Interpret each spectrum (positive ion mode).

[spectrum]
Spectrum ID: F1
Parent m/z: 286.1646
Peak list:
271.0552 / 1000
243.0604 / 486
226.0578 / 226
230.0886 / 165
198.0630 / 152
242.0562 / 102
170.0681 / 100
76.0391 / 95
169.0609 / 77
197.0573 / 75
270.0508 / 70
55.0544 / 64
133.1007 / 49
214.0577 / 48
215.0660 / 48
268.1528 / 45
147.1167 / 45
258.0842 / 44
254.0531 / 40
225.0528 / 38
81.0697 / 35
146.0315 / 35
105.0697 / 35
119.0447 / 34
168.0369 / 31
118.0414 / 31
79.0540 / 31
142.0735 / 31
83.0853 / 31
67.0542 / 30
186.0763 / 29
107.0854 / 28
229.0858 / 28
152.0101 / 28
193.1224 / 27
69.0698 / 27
Composition C14H24NO5+; not identified further. This scan alone may not settle the call. RT 4.8 min.

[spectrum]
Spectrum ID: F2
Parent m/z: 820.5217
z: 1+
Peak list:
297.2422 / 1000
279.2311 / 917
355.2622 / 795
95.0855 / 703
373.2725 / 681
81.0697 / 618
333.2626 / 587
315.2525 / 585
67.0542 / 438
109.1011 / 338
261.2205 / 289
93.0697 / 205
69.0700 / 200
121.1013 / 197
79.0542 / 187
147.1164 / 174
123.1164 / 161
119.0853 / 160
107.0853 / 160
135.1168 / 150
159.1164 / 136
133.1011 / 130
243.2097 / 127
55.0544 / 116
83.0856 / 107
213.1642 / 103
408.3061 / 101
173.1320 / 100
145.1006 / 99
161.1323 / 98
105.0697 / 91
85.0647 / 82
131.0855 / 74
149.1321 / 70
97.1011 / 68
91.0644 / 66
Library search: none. No formula scored well. Small ions: 173.1320 C13H17+, 161.1323 C12H17+, 159.1164 C12H15+, 149.1321 C11H17+, 147.1164 C11H15+, 145.1006 C11H13+, 135.1168 C10H15+, 133.1011 C10H13+, 131.0855 C10H11+, 123.1164 C9H15+, 121.1013 C9H13+, 119.0853 C9H11+, 109.1011 C8H13+, 107.0853 C8H11+, 105.0697 C8H9+, 97.1011 C7H13+, 95.0855 C7H11+, 93.0697 C7H9+, 85.0647 C5H9O+, 83.0856 C6H11+, 81.0697 C6H9+, 79.0542 C6H7+, 69.0700 C5H9+, 67.0542 C5H7+, 55.0544 C4H7+. RT 6.1 min.

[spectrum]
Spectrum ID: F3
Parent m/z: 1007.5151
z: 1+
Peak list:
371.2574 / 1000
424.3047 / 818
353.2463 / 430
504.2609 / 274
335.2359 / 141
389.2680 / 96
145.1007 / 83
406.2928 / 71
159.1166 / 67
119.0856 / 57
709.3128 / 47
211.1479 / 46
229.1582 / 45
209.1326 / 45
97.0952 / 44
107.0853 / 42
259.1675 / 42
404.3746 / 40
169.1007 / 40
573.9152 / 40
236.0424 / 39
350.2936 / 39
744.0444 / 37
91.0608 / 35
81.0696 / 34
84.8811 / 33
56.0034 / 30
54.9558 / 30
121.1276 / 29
Tentative composition C48H83N2O16S2+. RT 5.3 min.
Candidates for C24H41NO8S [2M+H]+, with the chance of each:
- CC(CCC(=O)O)C1CCC2C3C(O)CC4CC(N)(OS(=O)(=O)O)CCC4(C)C3CC(O)C12C (in silico) 0.16
- not listed 0.84
Peak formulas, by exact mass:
- 107.0853: C8H11+
- 119.0856: C9H11+
- 145.1007: C11H13+
- 159.1166: C12H15+
- 209.1326: C16H17+
- 211.1479: C16H19+
- 229.1582: C16H21O+
- 371.2574: C24H35O3+
- 389.2680: C24H37O4+
- 709.3128: C29H57O15S2+

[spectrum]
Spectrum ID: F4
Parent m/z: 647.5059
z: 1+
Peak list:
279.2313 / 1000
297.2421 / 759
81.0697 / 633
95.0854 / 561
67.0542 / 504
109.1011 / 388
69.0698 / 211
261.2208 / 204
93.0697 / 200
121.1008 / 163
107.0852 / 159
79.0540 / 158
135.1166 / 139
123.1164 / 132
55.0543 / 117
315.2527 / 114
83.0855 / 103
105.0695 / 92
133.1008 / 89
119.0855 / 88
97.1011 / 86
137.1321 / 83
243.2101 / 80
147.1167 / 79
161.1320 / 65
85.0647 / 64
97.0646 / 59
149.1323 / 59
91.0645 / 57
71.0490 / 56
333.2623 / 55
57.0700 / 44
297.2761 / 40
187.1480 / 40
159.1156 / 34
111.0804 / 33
Tentative composition C36H71O9+. This ion alone may not settle the call. RT 6.3 min.
Peak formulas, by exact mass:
- 55.0543: C4H7+
- 57.0700: C4H9+
- 67.0542: C5H7+
- 69.0698: C5H9+
- 71.0490: C4H7O+
- 79.0540: C6H7+
- 81.0697: C6H9+
- 83.0855: C6H11+
- 85.0647: C5H9O+
- 93.0697: C7H9+
- 95.0854: C7H11+
- 97.0646: C6H9O+
- 97.1011: C7H13+
- 105.0695: C8H9+
- 107.0852: C8H11+
- 109.1011: C8H13+
- 119.0855: C9H11+
- 121.1008: C9H13+
- 123.1164: C9H15+
- 133.1008: C10H13+
- 135.1166: C10H15+
- 137.1321: C10H17+
- 147.1167: C11H15+
- 149.1323: C11H17+
- 161.1320: C12H17+
- 243.2101: C18H27+
- 261.2208: C18H29O+
- 279.2313: C18H31O2+
- 297.2421: C18H33O3+
- 315.2527: C18H35O4+
- 333.2623: C18H37O5+

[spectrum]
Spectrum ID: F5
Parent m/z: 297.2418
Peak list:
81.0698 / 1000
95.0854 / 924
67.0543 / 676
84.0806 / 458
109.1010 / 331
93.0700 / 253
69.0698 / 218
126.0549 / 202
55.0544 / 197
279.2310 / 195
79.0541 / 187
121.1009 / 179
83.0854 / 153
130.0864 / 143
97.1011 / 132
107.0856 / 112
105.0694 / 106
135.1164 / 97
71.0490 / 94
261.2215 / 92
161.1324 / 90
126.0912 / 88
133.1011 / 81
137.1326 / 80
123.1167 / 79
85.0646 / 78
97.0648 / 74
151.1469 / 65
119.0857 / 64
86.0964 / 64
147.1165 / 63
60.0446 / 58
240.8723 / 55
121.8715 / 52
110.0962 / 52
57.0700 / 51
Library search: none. No formula scored well. Neutral losses: H2O to 279.2310. Small ions: 137.1326 C10H17+, 135.1164 C10H15+, 123.1167 C9H15+, 121.1009 C9H13+, 109.1010 C8H13+, 107.0856 C8H11+, 97.1011 C7H13+, 97.0648 C6H9O+, 95.0854 C7H11+, 93.0700 C7H9+, 86.0964 C5H12N+, 85.0646 C5H9O+, 84.0806 C5H10N+, 83.0854 C6H11+, 81.0698 C6H9+, 79.0541 C6H7+, 71.0490 C4H7O+, 69.0698 C5H9+, 67.0543 C5H7+, 60.0446 C2H6NO+, 57.0700 C4H9+, 55.0544 C4H7+. Possible markers: 84.0806 (lysine or pipecolate immonium). RT 8.8 min.

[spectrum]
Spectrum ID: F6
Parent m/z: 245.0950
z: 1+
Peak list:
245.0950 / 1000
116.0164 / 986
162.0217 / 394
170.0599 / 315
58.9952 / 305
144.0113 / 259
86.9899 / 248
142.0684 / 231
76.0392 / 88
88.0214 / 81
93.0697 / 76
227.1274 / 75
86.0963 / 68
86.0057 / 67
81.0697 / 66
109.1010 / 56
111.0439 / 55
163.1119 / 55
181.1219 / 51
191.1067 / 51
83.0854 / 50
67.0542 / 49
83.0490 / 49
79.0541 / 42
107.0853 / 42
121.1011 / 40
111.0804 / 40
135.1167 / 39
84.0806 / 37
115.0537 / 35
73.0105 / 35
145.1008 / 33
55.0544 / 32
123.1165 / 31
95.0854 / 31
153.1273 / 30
Ion C10H17N2O3S+, likely [M+H]+ of C10H16N2O3S; structure open. RT 4.8 min.
Peak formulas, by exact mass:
- 58.9952: C2H3S+ loss of C8H14N2O3
- 67.0542: C5H7+ loss of C5H10N2O3S
- 76.0392: C2H6NO2+ loss of C8H11NOS
- 79.0541: C6H7+ loss of C4H10N2O3S
- 81.0697: C6H9+ loss of C4H8N2O3S
- 83.0490: C5H7O+ loss of C5H10N2O2S
- 83.0854: C6H11+ loss of C4H6N2O3S
- 86.0057: C3H4NS+ loss of C7H13NO3
- 86.0963: C5H12N+ loss of C5H5NO3S
- 86.9899: C3H3OS+ loss of C7H14N2O2
- 88.0214: C3H6NS+ loss of C7H11NO3
- 93.0697: C7H9+ loss of C3H8N2O3S
- 107.0853: C8H11+ loss of C2H6N2O3S
- 109.1010: C8H13+ loss of C2H4N2O3S
- 111.0439: C6H7O2+ loss of C4H10N2OS
- 111.0804: C7H11O+ loss of C3H6N2O2S
- 116.0164: C4H6NOS+ loss of C6H11NO2
- 121.1011: C9H13+ loss of CH4N2O3S
- 142.0684: C7H12NS+ loss of C3H5NO3
- 144.0113: C5H6NO2S+ loss of C5H11NO
- 162.0217: C5H8NO3S+ loss of C5H9N
- 245.0950: C10H17N2O3S+ (precursor)

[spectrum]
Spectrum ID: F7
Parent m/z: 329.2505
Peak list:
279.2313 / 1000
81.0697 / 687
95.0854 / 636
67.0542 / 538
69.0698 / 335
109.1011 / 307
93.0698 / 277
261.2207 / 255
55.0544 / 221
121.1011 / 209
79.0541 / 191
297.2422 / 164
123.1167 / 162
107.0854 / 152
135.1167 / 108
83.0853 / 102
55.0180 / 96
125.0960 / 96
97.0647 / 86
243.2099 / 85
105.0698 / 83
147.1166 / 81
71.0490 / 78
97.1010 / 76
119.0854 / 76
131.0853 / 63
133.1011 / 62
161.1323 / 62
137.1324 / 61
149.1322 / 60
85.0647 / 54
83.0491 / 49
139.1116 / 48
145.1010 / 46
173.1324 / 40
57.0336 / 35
Ion C18H34NO4+, likely [M+NH4]+ of C18H30O4; structure open. What was isolated is the M+1 isotope of that ion. RT 6.8 min.

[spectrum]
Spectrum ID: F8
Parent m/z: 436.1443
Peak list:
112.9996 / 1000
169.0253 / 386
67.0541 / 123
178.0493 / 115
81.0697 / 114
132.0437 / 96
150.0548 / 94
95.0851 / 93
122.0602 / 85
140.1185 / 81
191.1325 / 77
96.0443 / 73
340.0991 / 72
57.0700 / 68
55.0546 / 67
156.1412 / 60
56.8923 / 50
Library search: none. No formula scored well. Small ions: 122.0602 C7H8NO+, 96.0443 C5H6NO+, 95.0851 C7H11+, 81.0697 C6H9+, 67.0541 C5H7+, 57.0700 C4H9+, 55.0546 C4H7+. RT 9.3 min.

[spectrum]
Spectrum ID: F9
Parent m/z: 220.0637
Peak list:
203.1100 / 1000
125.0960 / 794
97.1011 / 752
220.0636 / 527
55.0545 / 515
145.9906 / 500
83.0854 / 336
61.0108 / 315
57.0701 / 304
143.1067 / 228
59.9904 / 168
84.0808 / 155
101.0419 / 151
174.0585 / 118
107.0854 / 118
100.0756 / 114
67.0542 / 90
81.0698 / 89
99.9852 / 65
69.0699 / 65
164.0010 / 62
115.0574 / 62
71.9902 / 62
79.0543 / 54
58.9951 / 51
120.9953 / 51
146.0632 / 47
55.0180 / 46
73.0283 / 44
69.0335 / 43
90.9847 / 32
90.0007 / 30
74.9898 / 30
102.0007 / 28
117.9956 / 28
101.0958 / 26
Ion C8H14NO4S+, likely [M+H]+ of C8H13NO4S; structure open. This scan alone may not settle the call. RT 4.5 min.
Peak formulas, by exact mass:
- 55.0180: C3H3O+ loss of C5H11NO3S
- 55.0545: C4H7+ loss of C4H7NO4S
- 57.0701: C4H9+ loss of C4H5NO4S
- 58.9951: C2H3S+ loss of C6H11NO4
- 59.9904: CH2NS+ loss of C7H12O4
- 61.0108: C2H5S+ loss of C6H9NO4
- 67.0542: C5H7+ loss of C3H7NO4S
- 69.0335: C4H5O+ loss of C4H9NO3S
- 69.0699: C5H9+ loss of C3H5NO4S
- 71.9902: C2H2NS+ loss of C6H12O4
- 73.0283: C3H5O2+ loss of C5H9NO2S
- 79.0543: C6H7+ loss of C2H7NO4S
- 81.0698: C6H9+ loss of C2H5NO4S
- 83.0854: C6H11+ loss of C2H3NO4S
- 84.0808: C5H10N+ loss of C3H4O4S
- 97.1011: C7H13+ loss of CHNO4S
- 99.9852: C3H2NOS+ loss of C5H12O3
- 100.0756: C5H10NO+ loss of C3H4O3S
- 101.0419: C5H9S+ loss of C3H5NO4
- 107.0854: C8H11+ loss of H3NO4S
- 115.0574: C6H11S+ loss of C2H3NO4
- 120.9953: C3H5O3S+ loss of C5H9NO
- 125.0960: C8H13O+ loss of HNO3S
- 145.9906: C4H4NO3S+ loss of C4H10O
- 146.0632: C6H12NOS+ loss of C2H2O3
- 164.0010: C4H6NO4S+ loss of C4H8
- 174.0585: C7H12NO2S+ loss of CH2O2
- 220.0636: C8H14NO4S+ (precursor)

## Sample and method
Species: Mus musculus
Acquired on: Q Exactive
Sample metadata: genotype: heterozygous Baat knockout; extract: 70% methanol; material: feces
Dataset: BAAT knockout mouse metabolome
Keywords: Mouse, bile acid, BAAT
